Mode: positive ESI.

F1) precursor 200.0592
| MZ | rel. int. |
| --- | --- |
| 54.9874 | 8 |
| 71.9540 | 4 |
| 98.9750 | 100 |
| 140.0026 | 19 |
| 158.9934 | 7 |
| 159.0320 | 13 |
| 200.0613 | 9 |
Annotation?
Reads as calcium adduct ion (CaC7H14NO3+). Confidence 0.58. It comes off at 1.0 min.

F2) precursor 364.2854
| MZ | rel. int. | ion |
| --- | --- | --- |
| 88.1121 | 97 | C5H14N+ |
| 97.0609 | 7 |  |
| 151.0952 | 4 |  |
| 157.1129 | 4 |  |
| 165.0774 | 11 | C9H11NO2+• |
| 209.1441 | 4 |  |
| 213.1525 | 3 |  |
| 225.1467 | 3 |  |
| 251.0448 | 4 |  |
| 252.0456 | 7 |  |
| 265.1448 | 13 |  |
| 304.1212 | 11 |  |
| 327.0085 | 4 |  |
| 329.2527 | 10 |  |
| 329.2861 | 6 |  |
| 347.3049 | 4 |  |
| 347.3239 | 6 |  |
| 364.2852 | 100 | C22H38NO3+ (precursor) |
What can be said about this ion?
Tentative composition C22H38NO3+. Confidence 0.78. It comes off at 1.0 min.

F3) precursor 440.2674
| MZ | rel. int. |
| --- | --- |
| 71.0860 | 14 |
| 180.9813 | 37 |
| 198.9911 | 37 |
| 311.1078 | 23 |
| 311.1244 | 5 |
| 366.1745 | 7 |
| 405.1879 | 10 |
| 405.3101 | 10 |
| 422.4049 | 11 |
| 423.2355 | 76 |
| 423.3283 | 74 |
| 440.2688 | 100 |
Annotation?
Ion formula C20H42NO7S+; adduct and structure open. A better scan would help confirm this. It comes off at 1.0 min.

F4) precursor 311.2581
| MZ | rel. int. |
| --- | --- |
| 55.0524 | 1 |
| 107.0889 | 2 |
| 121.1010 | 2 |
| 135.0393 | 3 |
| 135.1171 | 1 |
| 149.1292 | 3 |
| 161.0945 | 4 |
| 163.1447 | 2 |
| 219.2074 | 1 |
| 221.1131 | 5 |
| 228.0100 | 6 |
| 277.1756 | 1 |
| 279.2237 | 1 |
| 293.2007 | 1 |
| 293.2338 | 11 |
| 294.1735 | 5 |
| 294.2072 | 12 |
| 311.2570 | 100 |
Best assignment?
Tentative composition C19H35O3+. A better scan would help confirm this. It comes off at 1.1 min.

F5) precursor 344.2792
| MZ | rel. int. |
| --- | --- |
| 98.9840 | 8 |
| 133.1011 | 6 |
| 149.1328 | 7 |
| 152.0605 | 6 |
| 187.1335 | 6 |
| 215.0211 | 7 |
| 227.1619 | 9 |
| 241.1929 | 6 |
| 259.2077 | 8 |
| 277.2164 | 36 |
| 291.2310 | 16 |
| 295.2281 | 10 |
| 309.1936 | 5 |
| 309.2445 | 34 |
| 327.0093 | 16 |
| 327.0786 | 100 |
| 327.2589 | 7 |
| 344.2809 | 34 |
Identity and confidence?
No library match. Formula: undetermined. Fragments with one fitting formula: 133.1011 C10H13+. It comes off at 1.1 min.

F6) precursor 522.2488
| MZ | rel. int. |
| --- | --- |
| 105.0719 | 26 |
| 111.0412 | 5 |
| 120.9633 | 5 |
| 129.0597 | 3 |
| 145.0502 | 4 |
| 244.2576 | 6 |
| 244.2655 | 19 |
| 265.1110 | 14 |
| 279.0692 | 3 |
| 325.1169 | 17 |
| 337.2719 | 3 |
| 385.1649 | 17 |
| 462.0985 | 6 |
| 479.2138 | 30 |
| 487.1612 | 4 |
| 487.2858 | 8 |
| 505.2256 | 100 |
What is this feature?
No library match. Candidate ion formulas, none certain: C27H40NO7S+ 0.19. It comes off at 1.1 min.

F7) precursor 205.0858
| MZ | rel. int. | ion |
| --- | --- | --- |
| 59.0598 | 3 |  |
| 65.0401 | 10 |  |
| 84.9956 | 4 |  |
| 103.0005 | 10 |  |
| 121.0195 | 4 |  |
| 121.0266 | 6 |  |
| 149.0232 | 100 | C8H5O3+ |
| 205.0839 | 6 | C12H13O3+ (precursor) |
Best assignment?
Ion formula C12H13O3+; adduct and structure open. A better scan would help confirm this. Confidence 0.96. It comes off at 1.1 min.
Possible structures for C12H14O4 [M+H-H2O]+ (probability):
- 30% Monobutyl phthalate, CCCCOC(=O)c1ccccc1C(=O)O
- 70% not listed

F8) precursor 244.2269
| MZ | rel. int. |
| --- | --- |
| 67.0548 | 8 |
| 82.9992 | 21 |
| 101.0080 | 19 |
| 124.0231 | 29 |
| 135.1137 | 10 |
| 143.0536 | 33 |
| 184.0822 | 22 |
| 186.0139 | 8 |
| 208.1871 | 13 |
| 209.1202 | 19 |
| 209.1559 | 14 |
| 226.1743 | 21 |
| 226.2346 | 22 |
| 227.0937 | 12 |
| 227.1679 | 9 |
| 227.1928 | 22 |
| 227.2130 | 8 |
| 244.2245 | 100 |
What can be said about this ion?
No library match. Formula: undetermined. It comes off at 1.1 min.

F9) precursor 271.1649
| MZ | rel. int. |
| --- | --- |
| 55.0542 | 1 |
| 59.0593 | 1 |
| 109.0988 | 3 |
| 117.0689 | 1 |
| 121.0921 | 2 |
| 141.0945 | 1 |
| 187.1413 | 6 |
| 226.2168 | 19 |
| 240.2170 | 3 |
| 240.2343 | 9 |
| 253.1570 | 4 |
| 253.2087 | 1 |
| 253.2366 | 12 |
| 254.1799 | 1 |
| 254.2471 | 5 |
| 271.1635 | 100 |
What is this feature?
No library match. Formula: undetermined. Fragments with one fitting formula: 117.0689 C9H9+, 59.0593 C2H7N2+, 55.0542 C4H7+. It comes off at 1.1 min.

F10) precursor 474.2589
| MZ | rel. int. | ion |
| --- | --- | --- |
| 120.9649 | 4 |  |
| 164.0070 | 4 |  |
| 194.9990 | 1 |  |
| 281.2318 | 1 |  |
| 299.2350 | 1 |  |
| 311.2580 | 14 | C19H35O3+ |
| 377.3262 | 4 |  |
| 394.3521 | 1 |  |
| 413.2044 | 1 | C19H35NaO6P+ |
| 431.2163 | 27 | C19H37NaO7P+ |
| 431.2468 | 2 |  |
| 439.3420 | 1 |  |
| 456.2490 | 1 |  |
| 474.2585 | 100 | C21H42NNaO7P+ (precursor) |
What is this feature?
Tentatively the lipid LPE 16:1 (C21H42NO7P, [M+Na]+). Confidence 0.52. It comes off at 1.1 min.

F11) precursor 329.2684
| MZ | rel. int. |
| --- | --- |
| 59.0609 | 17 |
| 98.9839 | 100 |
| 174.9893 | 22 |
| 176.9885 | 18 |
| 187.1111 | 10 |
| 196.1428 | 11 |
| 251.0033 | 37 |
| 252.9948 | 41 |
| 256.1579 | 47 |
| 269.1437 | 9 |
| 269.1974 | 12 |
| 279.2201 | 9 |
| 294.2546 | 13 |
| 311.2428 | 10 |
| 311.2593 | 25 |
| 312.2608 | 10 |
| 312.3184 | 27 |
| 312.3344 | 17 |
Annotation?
Tentative composition C19H37O4+. A better scan would help confirm this. It comes off at 1.2 min.

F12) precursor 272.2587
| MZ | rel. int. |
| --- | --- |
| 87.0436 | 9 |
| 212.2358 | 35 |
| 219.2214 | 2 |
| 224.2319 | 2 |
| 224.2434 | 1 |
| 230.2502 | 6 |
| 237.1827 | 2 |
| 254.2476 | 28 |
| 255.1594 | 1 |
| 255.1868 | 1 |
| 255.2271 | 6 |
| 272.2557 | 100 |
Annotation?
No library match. Candidate ion formulas, none certain: C16H34NO2+ 0.95. Top candidate: [M+H]+ of C16H33NO2. Assuming C16H34NO2+: fragment formulas: 254.2476 C16H32NO+, 212.2358 C14H30N+, 87.0436 C4H7O2+. Neutral losses: H2O to 254.2476. It comes off at 1.3 min.

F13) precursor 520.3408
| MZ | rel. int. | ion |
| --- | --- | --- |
| 124.9996 | 3 |  |
| 184.0724 | 88 | C5H15NO4P+ |
| 502.3279 | 11 | C26H49NO6P+ |
| 520.3384 | 100 | C26H51NO7P+ (precursor) |
What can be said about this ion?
C26H51NO7P+; most likely C26H50NO7P as [M+H]+. No structure assigned. Class: Glycerophospholipids. Confidence 0.96. It comes off at 1.3 min.

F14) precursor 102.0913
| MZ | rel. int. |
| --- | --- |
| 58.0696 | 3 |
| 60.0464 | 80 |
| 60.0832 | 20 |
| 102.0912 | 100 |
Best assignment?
Tentative composition C5H12NO+. It comes off at 1.4 min.

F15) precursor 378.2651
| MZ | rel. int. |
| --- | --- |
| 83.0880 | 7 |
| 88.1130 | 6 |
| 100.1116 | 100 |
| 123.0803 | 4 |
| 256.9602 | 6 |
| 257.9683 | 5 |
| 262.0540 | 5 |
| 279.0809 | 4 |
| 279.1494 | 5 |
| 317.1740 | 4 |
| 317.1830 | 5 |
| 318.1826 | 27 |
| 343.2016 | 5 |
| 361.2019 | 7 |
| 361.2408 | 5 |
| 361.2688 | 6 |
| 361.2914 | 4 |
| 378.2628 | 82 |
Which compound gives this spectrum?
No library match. Candidate ion formulas, none certain: C22H36NO4+ 0.18. Fragments with one fitting formula: 100.1116 C6H14N+. It comes off at 1.4 min.

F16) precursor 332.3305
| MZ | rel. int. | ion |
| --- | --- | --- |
| 88.1105 | 2 |  |
| 91.0532 | 3 | C7H7+ |
| 105.0343 | 2 |  |
| 117.0686 | 3 |  |
| 119.0856 | 25 | C9H11+ |
| 121.1016 | 2 | C9H13+ |
| 142.0829 | 2 |  |
| 149.0582 | 10 |  |
| 185.1237 | 3 |  |
| 212.2369 | 11 | C14H30N+ |
| 237.1828 | 3 |  |
| 297.2003 | 2 |  |
| 297.2473 | 3 |  |
| 315.1390 | 3 |  |
| 315.1607 | 6 |  |
| 315.2274 | 5 |  |
| 315.2581 | 3 |  |
| 332.3295 | 100 | C23H42N+ (precursor) |
Identity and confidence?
Tentative composition C23H42N+. Confidence 0.88. It comes off at 1.4 min.

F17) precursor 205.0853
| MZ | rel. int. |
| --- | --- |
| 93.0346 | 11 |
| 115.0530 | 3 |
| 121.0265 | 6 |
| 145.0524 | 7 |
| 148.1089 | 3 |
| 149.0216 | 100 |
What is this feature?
Ion formula C12H13O3+; adduct and structure open. A better scan would help confirm this. Some main peaks are unassigned, so the spectrum may be mixed. It comes off at 1.5 min.

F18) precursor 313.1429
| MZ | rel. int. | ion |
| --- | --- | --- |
| 65.0397 | 3 |  |
| 91.0541 | 100 | C7H7+ |
| 149.0226 | 94 | C8H5O3+ |
| 155.0860 | 4 | C12H11+ |
| 205.0847 | 37 | C12H13O3+ |
| 211.1017 | 5 |  |
| 239.0694 | 7 | C15H11O3+ |
| 253.1958 | 11 |  |
| 281.2393 | 4 |  |
| 295.2623 | 5 |  |
| 313.1464 | 49 | C19H21O4+ (precursor) |
Best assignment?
Likely Benzyl butyl phthalate, CCCCOC(=O)c1ccccc1C(=O)OCc1ccccc1 or a close isomer (C19H20O4, [M+H]+). Class: Benzene and substituted derivatives. Confidence 0.80. It comes off at 1.5 min.
Possible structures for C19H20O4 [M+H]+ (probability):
- 44% Benzyl butyl phthalate, CCCCOC(=O)c1ccccc1C(=O)OCc1ccccc1
- 56% not listed

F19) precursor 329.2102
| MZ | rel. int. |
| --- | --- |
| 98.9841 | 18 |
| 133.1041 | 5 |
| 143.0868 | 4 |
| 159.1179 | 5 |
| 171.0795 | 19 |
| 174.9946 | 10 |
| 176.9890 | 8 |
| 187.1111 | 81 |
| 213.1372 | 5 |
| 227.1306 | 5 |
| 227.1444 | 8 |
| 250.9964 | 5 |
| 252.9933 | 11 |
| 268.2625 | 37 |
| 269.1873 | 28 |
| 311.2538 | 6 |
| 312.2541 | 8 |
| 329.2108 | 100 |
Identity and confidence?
Tentative composition C21H29O3+. A better scan would help confirm this. It comes off at 1.5 min.

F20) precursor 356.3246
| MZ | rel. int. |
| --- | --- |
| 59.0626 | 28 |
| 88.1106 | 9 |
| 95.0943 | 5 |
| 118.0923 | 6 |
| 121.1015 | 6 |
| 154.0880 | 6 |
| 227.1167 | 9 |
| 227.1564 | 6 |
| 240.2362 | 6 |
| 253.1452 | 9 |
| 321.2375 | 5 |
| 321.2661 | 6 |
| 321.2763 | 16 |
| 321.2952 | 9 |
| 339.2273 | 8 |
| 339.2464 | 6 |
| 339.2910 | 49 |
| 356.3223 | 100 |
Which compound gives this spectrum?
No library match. Formula: undetermined. Fragments with one fitting formula: 121.1015 C9H13+. It comes off at 1.5 min.

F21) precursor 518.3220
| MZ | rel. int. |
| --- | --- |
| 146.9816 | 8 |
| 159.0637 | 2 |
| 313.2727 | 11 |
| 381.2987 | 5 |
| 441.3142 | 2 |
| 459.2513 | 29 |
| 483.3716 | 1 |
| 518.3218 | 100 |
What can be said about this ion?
Ion formula C24H50NNaO7P+; adduct and structure open. A better scan would help confirm this. It comes off at 1.5 min.

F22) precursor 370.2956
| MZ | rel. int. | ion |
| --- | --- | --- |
| 71.0882 | 5 |  |
| 89.0584 | 4 |  |
| 93.0692 | 3 |  |
| 121.0645 | 17 | C8H9O+ |
| 147.0763 | 3 |  |
| 165.0915 | 19 | C10H13O2+ |
| 227.1277 | 100 | C12H19O4+ |
| 293.1808 | 13 |  |
| 353.2675 | 22 | C21H37O4+ |
| 353.2949 | 3 |  |
| 355.2235 | 5 |  |
| 370.2961 | 85 | C21H40NO4+ (precursor) |
Annotation?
C21H40NO4+; most likely C21H36O4 as [M+NH4]+. No structure assigned. A better scan would help confirm this. Confidence 0.86. It comes off at 1.6 min.
Possible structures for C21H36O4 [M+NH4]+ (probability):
- 31% CCCCCCC(C)(C)c1ccc(OCCOCCOCCO)cc1
- 69% not listed

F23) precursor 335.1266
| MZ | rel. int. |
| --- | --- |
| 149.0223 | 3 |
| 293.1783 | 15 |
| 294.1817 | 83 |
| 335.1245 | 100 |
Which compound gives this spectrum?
Tentative composition C19H20NaO4+. Another ion of the same compound would help confirm this. It comes off at 1.6 min.

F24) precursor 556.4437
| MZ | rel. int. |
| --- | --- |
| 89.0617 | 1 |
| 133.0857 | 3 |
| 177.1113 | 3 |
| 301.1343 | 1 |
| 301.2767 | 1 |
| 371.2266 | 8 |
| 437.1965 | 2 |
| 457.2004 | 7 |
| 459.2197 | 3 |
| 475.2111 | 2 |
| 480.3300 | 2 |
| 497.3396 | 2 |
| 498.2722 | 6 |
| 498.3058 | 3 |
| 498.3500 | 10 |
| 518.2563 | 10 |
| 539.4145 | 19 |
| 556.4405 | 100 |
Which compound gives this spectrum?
[M+NH4]+ of C28H58O9; a weak lead is Octaethylene glycol monododecyl ether, CCCCCCCCCCCCOCCOCCOCCOCCOCCOCCOCCOCCO or something close to it. It comes off at 1.7 min.

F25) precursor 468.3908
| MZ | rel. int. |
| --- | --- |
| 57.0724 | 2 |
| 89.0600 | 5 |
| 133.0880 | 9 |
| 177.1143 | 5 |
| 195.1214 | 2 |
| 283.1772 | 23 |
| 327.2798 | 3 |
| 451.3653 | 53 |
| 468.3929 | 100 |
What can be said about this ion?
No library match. Candidate ion formulas, none certain: C28H51N3NaO+ 0.09. Neutral losses: NH3 to 451.3653. Fragments with one fitting formula: 89.0600 C4H9O2+. It comes off at 1.7 min.

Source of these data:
Organism or sample type: Aedes albopictus
Material: eggs
Time: 11 days post-oviposition
Treatment: short day photoperiod (8h light:16h dark), diapause
Method: QTOF positive mode
Title: Metabolomics Workbench ST000722 - GNPS - Metabolomics of Diapause in Aedes albopictus
Tags: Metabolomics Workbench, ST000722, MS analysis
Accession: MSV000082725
